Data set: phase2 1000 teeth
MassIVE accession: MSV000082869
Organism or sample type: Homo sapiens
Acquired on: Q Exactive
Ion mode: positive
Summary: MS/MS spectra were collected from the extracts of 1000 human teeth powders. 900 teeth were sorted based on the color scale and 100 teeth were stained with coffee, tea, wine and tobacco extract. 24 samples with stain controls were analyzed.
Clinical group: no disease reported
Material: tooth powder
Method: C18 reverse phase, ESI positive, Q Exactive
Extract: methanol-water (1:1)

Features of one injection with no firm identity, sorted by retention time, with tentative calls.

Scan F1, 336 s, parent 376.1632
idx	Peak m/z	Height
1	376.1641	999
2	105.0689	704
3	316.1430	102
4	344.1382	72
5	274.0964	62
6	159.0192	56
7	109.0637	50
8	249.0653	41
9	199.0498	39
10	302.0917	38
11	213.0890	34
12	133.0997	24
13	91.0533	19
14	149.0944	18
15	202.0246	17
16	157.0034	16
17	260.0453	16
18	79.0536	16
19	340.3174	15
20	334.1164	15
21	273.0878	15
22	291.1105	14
Precursor loses CH4O to 344.1382, C2H4O2 to 316.1430. Small ions: 105.0689 C8H9+. Candidate ion formulas, none certain: C20H27NO4P+ (score 0.14, explains 97%). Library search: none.

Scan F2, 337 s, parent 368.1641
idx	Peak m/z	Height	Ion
1	368.1644	999	C22H26NO2S+ (precursor)
2	325.1098	198	C19H19NO2S+•
3	218.0615	110	C12H12NOS+
4	353.1411	63	C21H23NO2S+•
5	219.0693	42	C12H13NOS+•
6	335.1843	32	C22H25NO2+•
7	310.0863	20	C18H16NO2S+
8	194.0615	19	C10H12NOS+
9	320.1613	12	C21H22NO2+
10	203.0378	12
11	292.1304	11	C19H18NO2+
12	161.0820	8
13	338.1175	8	C20H20NO2S+
14	160.0743	7
15	340.1335	6
16	177.0352	6
17	185.0818	6
18	334.1767	6
19	163.1102	6
20	326.1183	5
21	324.1024	5
Likely formula C22H25NO2S ([M+H]+, ion C22H26NO2S+). Confidence 0.81.

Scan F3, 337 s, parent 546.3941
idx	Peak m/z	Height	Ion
1	89.0589	999
2	133.0847	738
3	121.0637	443	C8H9O+
4	291.2288	420	C19H31O2+
5	165.0895	285	C10H13O2+
6	247.2032	277	C17H27O+
7	85.1005	207	C6H13+
8	529.3683	191	C29H53O8+
9	403.2291	190	C20H35O8+
10	177.1106	189
11	209.1154	147	C12H17O3+
12	147.0791	143	C10H11O+
13	149.0948	123	C10H13O+
14	335.2546	94
15	87.0433	92	C4H7O2+
16	135.0792	66	C9H11O+
17	163.1101	59	C11H15O+
18	93.0691	48	C7H9+
19	191.1048	43	C12H15O2+
20	447.3428	39
21	315.1772	35
22	119.0480	32
23	211.1310	31
24	359.2029	30
25	131.0692	29
26	221.1366	26
27	193.1205	26
28	107.0692	24
[M+NH4]+ of C29H52O8; a weak lead is CCCCCCCCCc1ccc(OCCOCCOCCOCCOCCOCCOCCO)cc1 or something close to it. Class: Benzene and substituted derivatives. Confidence 0.52.
Candidates for C29H52O8 [M+NH4]+, with the chance of each: CCCCCCCCCc1ccc(OCCOCCOCCOCCOCCOCCOCCO)cc1, p=0.22; CCCCCCC(C)(C)c1ccc(OCCOCCOCCOCCOCCOCCOCCO)cc1, p=0.18; something else, p=0.60

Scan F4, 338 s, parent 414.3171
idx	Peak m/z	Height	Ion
1	271.1511	999	C14H23O5+
2	121.0635	662	C8H9O+
3	89.0588	472
4	165.0894	460	C10H13O2+
5	133.0845	254
6	85.1004	197	C6H13+
7	209.1151	125	C12H17O3+
8	358.1350	115
9	133.0635	97	C9H9O+
10	93.0690	76	C7H9+
11	177.1104	71
12	397.2908	65	C23H41O5+
13	147.0789	60	C10H11O+
14	141.0264	58
15	247.2030	54
16	291.2285	53
17	183.0997	48	C10H15O3+
18	91.0533	44	C7H7+
19	247.1304	35
20	174.0896	34
21	185.0522	32
22	97.0639	31
23	119.0843	30
24	227.1254	26
25	105.0688	26
26	167.0417	21
Likely formula C23H40O5 ([M+NH4]+, ion C23H44NO5+). Confidence 0.99.
Candidates for C23H40O5 [M+NH4]+, with the chance of each: CCCCCCC(C)(C)c1ccc(OCCOCCOCCOCCO)cc1, p=0.30; something else, p=0.70

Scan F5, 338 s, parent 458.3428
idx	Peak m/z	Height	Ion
1	315.1770	999	C16H27O6+
2	89.0589	897
3	121.0636	828	C8H9O+
4	133.0846	696
5	165.0894	564	C10H13O2+
6	291.2286	240
7	441.3166	240	C25H45O6+
8	209.1151	233	C12H17O3+
9	85.1005	231	C6H13+
10	247.2031	195	C17H27O+
11	147.0790	132	C10H11O+
12	177.1105	115
13	93.0689	101	C7H9+
14	149.0948	68	C10H13O+
15	227.1254	66	C12H19O4+
16	119.0844	47	C9H11+
17	135.0790	46	C9H11O+
18	87.0433	44	C4H7O2+
19	271.1505	38
20	163.1102	37
21	91.0533	34
22	335.2546	32
23	119.0480	32
24	447.3429	29
25	107.0690	22
26	139.0739	22
[M+NH4]+ of C25H44O6; a weak lead is CCCCCCCCCc1ccc(OCCOCCOCCOCCOCCO)cc1 or something close to it. Class: Benzene and substituted derivatives. Confidence 0.51.
Candidates for C25H44O6 [M+NH4]+, with the chance of each: CCCCCCC(C)(C)c1ccc(OCCOCCOCCOCCOCCO)cc1, p=0.28; CCCCCCCCCc1ccc(OCCOCCOCCOCCOCCO)cc1, p=0.14; something else, p=0.58

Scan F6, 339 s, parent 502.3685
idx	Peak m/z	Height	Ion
1	89.0589	999
2	133.0847	691
3	121.0636	604	C8H9O+
4	165.0895	414	C10H13O2+
5	359.2031	414	C18H31O7+
6	291.2289	405
7	485.3429	270	C27H49O7+
8	177.1106	199
9	85.1005	195	C6H13+
10	247.2033	178	C17H27O+
11	209.1151	162	C12H17O3+
12	149.0948	149	C10H13O+
13	147.0791	144	C10H11O+
14	135.0792	89	C9H11O+
15	163.1101	85	C11H15O+
16	87.0433	72	C4H7O2+
17	93.0690	72	C7H9+
18	335.2550	69
19	415.1786	60
20	91.0534	47	C7H7+
21	271.1505	40	C14H23O5+
22	119.0844	37
23	119.0479	34
24	447.3430	33
25	315.1768	33
26	193.1205	24
27	253.1416	23
28	191.1052	22
[M+NH4]+ of C27H48O7; a weak lead is CCCCCCCCCc1ccc(OCCOCCOCCOCCOCCOCCO)cc1 or something close to it. Class: Benzene and substituted derivatives. Confidence 0.51.
Candidates for C27H48O7 [M+NH4]+, with the chance of each: CCCCCCC(C)(C)c1ccc(OCCOCCOCCOCCOCCOCCO)cc1, p=0.21; CCCCCCCCCc1ccc(OCCOCCOCCOCCOCCOCCO)cc1, p=0.14; something else, p=0.65

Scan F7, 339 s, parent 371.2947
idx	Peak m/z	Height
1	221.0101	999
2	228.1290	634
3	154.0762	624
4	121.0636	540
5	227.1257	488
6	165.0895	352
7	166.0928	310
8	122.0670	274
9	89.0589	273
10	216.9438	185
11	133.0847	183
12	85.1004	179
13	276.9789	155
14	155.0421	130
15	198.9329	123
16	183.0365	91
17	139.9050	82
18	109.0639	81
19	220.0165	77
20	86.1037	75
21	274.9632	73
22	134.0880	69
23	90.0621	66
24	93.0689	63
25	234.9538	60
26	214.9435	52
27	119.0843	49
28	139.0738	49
Tentative composition C21H40NO4+. What was isolated is the M+1 isotope of that ion.

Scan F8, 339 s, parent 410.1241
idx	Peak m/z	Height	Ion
1	105.0688	999	C8H9+
2	410.1245	618	C21H26Cl2NO3+ (precursor)
3	217.0161	417	C10H11Cl2O+
4	356.1377	120	C21H23ClNO2+
5	153.0450	63	C9H10Cl+
6	181.0396	61	C10H10ClO+
7	260.0211	52	C11H12Cl2NO2+
8	242.0109	29
9	91.0533	28
10	243.0186	28
11	227.9955	25
12	79.0536	25
13	139.0295	25
14	208.0502	24
15	133.0998	24
16	103.0532	23
Likely formula C21H25Cl2NO3 ([M+H]+, ion C21H26Cl2NO3+). Confidence 0.87.

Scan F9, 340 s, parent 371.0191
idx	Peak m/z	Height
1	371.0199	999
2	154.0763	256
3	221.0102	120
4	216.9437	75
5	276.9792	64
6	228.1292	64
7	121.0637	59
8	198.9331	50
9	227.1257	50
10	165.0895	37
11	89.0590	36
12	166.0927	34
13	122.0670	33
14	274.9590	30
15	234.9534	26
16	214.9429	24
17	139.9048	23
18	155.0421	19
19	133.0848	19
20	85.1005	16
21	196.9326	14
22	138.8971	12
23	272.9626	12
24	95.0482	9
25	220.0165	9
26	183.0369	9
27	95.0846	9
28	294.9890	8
Small ions: 133.0848 C6H13O3+, 89.0590 C4H9O2+, 85.1005 C6H13+. No confident formula. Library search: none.

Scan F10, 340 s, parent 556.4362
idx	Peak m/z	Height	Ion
1	89.0589	999	C4H9O2+
2	133.0846	727	C6H13O3+
3	371.2243	270	C16H35O9+
4	177.1104	224	C8H17O4+
5	283.1727	39
6	146.0586	39
7	327.1980	37
8	85.1004	35
9	87.0431	29
10	221.1365	25
11	107.0691	24
12	258.1454	22
[M+NH4]+ of C28H58O9; probably Octaethylene glycol monododecyl ether, CCCCCCCCCCCCOCCOCCOCCOCCOCCOCCOCCOCCO or a near isomer. Class: Organooxygen compounds. Confidence 0.74.
Candidates for C28H58O9 [M+NH4]+, with the chance of each: Octaethylene glycol monododecyl ether, CCCCCCCCCCCCOCCOCCOCCOCCOCCOCCOCCOCCO, p=0.74; something else, p=0.26

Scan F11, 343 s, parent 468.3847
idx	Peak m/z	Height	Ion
1	89.0590	999
2	133.0847	621
3	283.1721	477	C12H27O7+
4	177.1104	184
5	85.1006	71	C6H13+
6	451.3588	55	C24H51O7+
7	427.2222	44
8	314.3283	21
9	447.3434	21
Likely formula C24H50O7 ([M+NH4]+, ion C24H54NO7+). Class: Organooxygen compounds. Confidence 0.84.
Candidates for C24H50O7 [M+NH4]+, with the chance of each: Hexaethylene glycol monododecyl ether, CCCCCCCCCCCCOCCOCCOCCOCCOCCOCCO, p=0.38; CCCCCCCCCCC(C)OCCOCCOCCOCCOCCOCCO (in silico), p=0.05; something else, p=0.57

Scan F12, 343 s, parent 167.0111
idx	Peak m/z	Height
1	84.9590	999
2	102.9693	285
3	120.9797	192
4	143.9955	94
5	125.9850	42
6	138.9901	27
Likely inorganic or metal-containing ion. Confidence 0.80.

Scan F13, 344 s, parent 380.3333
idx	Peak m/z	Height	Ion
1	195.1208	999	C8H19O5+
2	89.0589	891
3	133.0847	475
4	363.3078	138	C20H43O5+
5	151.0952	90	C6H15O4+
6	177.1108	87
7	344.2208	65
8	107.0693	63	C4H11O3+
9	85.1006	61	C6H13+
10	80.9472	41
[M+NH4]+ of C20H42O5; a weak lead is 3,6,9,12-Tetraoxatetracosan-1-ol, CCCCCCCCCCCCOCCOCCOCCOCCO or something close to it. Class: Organooxygen compounds. Confidence 0.68.
Candidates for C20H42O5 [M+NH4]+, with the chance of each: 3,6,9,12-Tetraoxatetracosan-1-ol, CCCCCCCCCCCCOCCOCCOCCOCCO, p=0.68; 2-[2-[2-(2-dodecan-2-yloxyethoxy)ethoxy]ethoxy]ethanol, CCCCCCCCCCC(C)OCCOCCOCCOCCO, p=0.09; 2-[2-[2-(2-dodecan-3-yloxyethoxy)ethoxy]ethoxy]ethanol, CCCCCCCCCC(CC)OCCOCCOCCOCCO, p=0.06; something else, p=0.17

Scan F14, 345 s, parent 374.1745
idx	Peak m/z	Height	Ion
1	374.1761	999	C21H28NO3S+ (precursor)
2	356.1646	674	C21H26NO2S+
3	326.3384	495
4	359.1520	458	C20H25NO3S+•
5	314.1175	316	C18H20NO2S+
6	208.0772	237	C11H14NOS+
7	326.1178	170	C19H20NO2S+
8	88.0749	150	C4H10NO+
9	162.0900	118	C10H12NO+
10	342.1491	111	C20H24NO2S+
11	313.1098	106	C18H19NO2S+•
12	341.1414	98	C20H23NO2S+•
13	280.1293	88	C18H18NO2+
14	328.1346	86	C19H22NO2S+
15	122.0799	85	C4H12NO3+
16	226.0876	66	C11H16NO2S+
17	211.0637	55
18	118.0850	54	C5H12NO2+
19	308.1609	54	C20H22NO2+
20	298.0867	52
21	357.1717	52
22	300.1015	50	C17H18NO2S+
23	284.0697	43
24	168.0464	41	C8H10NOS+
25	356.3511	37
26	340.1344	34	C20H22NO2S+
27	174.0899	32	C11H12NO+
28	315.1261	31
Ion formula C21H28NO3S+; adduct and structure open. This scan alone may not settle the call. Confidence 0.94.

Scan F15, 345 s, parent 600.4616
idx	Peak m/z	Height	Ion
1	89.0589	999	C4H9O2+
2	133.0847	786	C6H13O3+
3	177.1103	264	C8H17O4+
4	85.1006	237	C6H13+
5	485.3045	63
6	257.2454	60	C16H33O2+
7	87.0431	58	C4H7O2+
8	555.7302	44
9	566.6639	42
10	94.1271	37
11	103.0938	35
[M+NH4]+ of C30H62O10; probably Polidocanol, CCCCCCCCCCCCOCCOCCOCCOCCOCCOCCOCCOCCOCCO or a near isomer. Class: Organooxygen compounds. Confidence 0.84.
Candidates for C30H62O10 [M+NH4]+, with the chance of each: Polidocanol, CCCCCCCCCCCCOCCOCCOCCOCCOCCOCCOCCOCCOCCO, p=0.84; something else, p=0.16
